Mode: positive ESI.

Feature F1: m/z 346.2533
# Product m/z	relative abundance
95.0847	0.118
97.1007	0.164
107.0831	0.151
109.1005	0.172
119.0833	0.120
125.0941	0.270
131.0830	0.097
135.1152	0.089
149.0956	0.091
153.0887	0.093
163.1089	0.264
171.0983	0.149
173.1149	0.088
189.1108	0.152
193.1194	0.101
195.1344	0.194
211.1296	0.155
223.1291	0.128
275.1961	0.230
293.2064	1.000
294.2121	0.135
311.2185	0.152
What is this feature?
By mass alone: 97.1007 C7H13+. Elutes at 336 s.

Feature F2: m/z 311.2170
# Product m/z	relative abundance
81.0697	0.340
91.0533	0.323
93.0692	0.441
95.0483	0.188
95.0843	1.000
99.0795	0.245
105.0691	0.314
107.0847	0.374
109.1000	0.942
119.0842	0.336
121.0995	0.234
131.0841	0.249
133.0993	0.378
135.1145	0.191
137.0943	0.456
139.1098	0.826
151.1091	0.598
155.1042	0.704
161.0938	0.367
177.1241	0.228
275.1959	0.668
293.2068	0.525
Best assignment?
Precursor loses H2O to 293.2068, 2 H2O to 275.1959. By mass alone: 81.0697 C6H9+. Elutes at 338 s.

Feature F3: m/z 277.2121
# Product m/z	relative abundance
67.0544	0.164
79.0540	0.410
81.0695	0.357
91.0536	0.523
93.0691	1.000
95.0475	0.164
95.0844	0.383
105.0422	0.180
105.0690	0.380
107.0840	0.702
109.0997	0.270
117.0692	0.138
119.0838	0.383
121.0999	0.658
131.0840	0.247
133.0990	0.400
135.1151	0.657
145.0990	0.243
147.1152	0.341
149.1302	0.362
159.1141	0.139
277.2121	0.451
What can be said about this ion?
By mass alone: 81.0695 C6H9+, 67.0544 C5H7+. Elutes at 342 s.

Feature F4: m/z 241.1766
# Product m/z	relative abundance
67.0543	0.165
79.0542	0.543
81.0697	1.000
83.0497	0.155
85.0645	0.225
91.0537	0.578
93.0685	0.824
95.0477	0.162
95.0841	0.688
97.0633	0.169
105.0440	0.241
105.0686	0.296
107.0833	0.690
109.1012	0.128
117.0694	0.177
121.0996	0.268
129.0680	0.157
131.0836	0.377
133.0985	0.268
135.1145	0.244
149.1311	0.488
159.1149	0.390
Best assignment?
Unknown. Elutes at 343 s.

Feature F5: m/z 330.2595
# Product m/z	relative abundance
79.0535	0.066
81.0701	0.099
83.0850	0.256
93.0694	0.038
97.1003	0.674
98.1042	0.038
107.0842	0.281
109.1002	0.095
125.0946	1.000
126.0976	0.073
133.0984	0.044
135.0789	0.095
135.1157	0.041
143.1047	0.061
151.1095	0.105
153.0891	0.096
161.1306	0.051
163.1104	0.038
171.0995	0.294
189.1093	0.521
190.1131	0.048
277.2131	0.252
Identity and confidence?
By mass alone: 97.1003 C7H13+, 83.0850 C6H11+, 81.0701 C6H9+. Elutes at 347 s.

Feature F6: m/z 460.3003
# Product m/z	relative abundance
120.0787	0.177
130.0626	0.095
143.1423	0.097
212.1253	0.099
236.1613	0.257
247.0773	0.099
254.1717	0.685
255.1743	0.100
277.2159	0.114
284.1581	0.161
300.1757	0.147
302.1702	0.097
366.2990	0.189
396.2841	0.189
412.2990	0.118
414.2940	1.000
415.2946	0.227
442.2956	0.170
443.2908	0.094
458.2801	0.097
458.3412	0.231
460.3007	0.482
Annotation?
Precursor loses CH2O2 to 414.2940, CH4S to 412.2990, CH2O2 + H2O to 396.2841. Tentative formulas, best first: C22H42N3O7+ 0.25. Elutes at 348 s.

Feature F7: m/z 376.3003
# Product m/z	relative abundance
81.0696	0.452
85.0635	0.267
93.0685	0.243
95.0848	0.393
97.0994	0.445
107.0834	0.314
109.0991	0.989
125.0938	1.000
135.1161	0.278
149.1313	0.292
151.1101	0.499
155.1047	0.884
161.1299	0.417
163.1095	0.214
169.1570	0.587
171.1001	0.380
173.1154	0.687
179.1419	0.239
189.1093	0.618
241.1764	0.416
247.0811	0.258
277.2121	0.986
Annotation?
By mass alone: 81.0696 C6H9+. Elutes at 349 s.

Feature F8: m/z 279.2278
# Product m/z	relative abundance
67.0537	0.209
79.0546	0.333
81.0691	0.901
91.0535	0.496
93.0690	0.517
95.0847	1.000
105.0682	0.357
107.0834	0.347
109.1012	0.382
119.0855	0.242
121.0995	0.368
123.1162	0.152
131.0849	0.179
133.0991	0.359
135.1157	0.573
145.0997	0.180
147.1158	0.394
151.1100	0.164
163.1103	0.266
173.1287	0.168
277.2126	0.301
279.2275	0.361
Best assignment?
By mass alone: 79.0546 C6H7+, 67.0537 C5H7+. Elutes at 350 s.

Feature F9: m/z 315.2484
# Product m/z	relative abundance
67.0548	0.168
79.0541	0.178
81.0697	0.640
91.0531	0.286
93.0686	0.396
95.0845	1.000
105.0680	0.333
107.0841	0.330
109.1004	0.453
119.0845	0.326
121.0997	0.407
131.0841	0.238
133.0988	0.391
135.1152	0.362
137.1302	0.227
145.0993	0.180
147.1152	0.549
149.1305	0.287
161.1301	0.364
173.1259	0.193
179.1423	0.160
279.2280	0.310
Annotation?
Precursor loses 2 H2O to 279.2280. By mass alone: 81.0697 C6H9+, 79.0541 C6H7+, 67.0548 C5H7+. Elutes at 350 s.

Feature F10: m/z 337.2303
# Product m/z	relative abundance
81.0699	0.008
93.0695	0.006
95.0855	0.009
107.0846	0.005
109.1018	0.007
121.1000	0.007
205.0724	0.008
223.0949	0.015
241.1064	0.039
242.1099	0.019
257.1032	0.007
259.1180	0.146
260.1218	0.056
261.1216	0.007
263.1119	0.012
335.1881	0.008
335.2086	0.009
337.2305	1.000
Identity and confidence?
By mass alone: 95.0855 C7H11+, 81.0699 C6H9+. Elutes at 358 s.

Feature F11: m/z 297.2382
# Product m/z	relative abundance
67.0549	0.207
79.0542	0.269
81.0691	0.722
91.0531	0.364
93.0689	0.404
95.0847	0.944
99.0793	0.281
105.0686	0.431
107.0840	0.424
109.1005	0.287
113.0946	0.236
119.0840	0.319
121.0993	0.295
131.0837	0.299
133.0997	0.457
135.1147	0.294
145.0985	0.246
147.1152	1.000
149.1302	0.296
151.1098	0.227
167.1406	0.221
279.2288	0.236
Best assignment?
Precursor loses H2O to 279.2288. By mass alone: 79.0542 C6H7+, 67.0549 C5H7+. Elutes at 358 s.

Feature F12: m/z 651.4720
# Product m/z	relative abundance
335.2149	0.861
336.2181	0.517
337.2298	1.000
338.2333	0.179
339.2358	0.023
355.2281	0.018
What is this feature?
Tentative formulas, best first: C33H68N2O8P+ 0.10. Elutes at 360 s.

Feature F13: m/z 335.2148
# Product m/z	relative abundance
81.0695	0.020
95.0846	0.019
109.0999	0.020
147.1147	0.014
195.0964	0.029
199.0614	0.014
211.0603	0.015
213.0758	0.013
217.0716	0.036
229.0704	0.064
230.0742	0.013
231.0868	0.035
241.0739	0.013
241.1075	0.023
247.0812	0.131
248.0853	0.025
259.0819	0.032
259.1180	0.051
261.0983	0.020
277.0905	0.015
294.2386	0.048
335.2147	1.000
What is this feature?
By mass alone: 81.0695 C6H9+. Elutes at 361 s.

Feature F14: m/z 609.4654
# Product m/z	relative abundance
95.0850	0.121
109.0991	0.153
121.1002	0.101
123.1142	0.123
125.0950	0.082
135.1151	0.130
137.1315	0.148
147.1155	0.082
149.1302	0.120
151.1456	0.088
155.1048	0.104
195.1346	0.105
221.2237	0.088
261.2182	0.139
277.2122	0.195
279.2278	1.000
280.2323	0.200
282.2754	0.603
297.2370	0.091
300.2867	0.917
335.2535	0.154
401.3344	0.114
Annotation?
By mass alone: 95.0850 C7H11+. Elutes at 363 s.

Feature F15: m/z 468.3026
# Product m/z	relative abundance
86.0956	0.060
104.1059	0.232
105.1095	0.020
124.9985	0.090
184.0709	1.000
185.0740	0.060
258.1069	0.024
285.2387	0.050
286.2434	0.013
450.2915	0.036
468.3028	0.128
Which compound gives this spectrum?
By mass alone: 104.1059 C5H14NO+, 86.0956 C5H12N+. Commonly read as 104.1059 (choline), though other structures fit. Elutes at 364 s.

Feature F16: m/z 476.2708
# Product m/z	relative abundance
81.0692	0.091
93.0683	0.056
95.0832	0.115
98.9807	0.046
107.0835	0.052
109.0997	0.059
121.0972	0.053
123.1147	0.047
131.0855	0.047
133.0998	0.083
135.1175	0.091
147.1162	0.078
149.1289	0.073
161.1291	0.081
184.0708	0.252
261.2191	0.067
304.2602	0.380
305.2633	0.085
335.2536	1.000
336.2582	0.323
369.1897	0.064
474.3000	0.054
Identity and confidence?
Precursor loses C2H8NO4P to 335.2536. By mass alone: 135.1175 C10H15+. Elutes at 368 s.

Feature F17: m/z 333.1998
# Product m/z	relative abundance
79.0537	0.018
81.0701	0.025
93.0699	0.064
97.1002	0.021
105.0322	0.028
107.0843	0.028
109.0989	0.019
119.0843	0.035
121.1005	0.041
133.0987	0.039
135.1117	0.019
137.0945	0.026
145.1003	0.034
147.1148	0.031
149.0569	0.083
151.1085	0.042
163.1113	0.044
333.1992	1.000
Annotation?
By mass alone: 135.1117 C5H15N2O2+, 97.1002 C7H13+, 93.0699 C7H9+, 81.0701 C6H9+. Elutes at 379 s.

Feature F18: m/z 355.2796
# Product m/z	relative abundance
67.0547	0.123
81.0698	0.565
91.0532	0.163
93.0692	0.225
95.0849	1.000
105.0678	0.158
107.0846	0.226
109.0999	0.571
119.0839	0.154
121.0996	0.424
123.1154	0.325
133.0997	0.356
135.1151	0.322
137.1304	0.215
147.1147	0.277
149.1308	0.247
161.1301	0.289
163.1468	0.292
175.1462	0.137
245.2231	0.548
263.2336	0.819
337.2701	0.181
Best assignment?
Precursor loses H2O to 337.2701. By mass alone: 81.0698 C6H9+, 67.0547 C5H7+. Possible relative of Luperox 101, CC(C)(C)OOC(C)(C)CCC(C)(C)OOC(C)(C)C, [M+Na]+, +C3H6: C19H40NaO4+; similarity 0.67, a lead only. Elutes at 382 s.

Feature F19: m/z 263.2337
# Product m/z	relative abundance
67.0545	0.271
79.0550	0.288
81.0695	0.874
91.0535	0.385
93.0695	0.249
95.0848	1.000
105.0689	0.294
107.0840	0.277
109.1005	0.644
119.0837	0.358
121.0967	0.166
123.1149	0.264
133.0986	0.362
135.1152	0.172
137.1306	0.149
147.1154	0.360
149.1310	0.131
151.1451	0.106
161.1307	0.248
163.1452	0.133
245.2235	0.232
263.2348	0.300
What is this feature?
Precursor loses H2O to 245.2235. By mass alone: 121.0967 C4H13N2O2+. Tentative formulas, best first: C16H32NaO+ 0.09. Elutes at 382 s.

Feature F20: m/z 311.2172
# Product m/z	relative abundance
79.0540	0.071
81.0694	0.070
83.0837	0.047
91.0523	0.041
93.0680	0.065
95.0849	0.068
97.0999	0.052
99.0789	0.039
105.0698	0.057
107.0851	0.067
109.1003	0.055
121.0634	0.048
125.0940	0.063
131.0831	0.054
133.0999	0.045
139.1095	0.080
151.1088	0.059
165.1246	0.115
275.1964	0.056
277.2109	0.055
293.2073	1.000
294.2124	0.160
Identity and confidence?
Precursor loses H2O to 293.2073. By mass alone: 107.0851 C8H11+, 105.0698 C8H9+, 81.0694 C6H9+, 79.0540 C6H7+. Tentative formulas, best first: C13H31N2O6+ 0.16. Elutes at 386 s.

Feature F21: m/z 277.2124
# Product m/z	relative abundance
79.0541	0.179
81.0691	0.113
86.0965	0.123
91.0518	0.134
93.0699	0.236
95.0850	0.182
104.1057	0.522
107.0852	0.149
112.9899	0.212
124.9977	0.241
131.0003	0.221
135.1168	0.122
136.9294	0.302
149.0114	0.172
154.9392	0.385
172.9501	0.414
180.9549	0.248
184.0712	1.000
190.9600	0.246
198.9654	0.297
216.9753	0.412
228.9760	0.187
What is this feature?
By mass alone: 95.0850 C7H11+, 86.0965 C5H12N+. Elutes at 386 s.

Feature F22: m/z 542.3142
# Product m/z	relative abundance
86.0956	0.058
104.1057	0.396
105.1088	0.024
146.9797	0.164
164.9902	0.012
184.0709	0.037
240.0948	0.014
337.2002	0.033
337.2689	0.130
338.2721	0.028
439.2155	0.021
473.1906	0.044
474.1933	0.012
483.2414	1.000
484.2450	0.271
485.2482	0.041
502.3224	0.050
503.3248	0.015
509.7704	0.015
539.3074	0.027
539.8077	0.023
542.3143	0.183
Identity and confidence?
Precursor loses C3H9N to 483.2414. By mass alone: 86.0956 C5H12N+. Elutes at 387 s.

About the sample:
Source given for the study: food metagenome
Acquired on: maXis
Preparation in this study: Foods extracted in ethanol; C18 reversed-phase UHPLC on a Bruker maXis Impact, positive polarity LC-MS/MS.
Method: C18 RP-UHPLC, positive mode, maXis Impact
Dose: 1x dilution
Material: food
Extract: ethanol
Dataset: FOOD Project - Plate 1
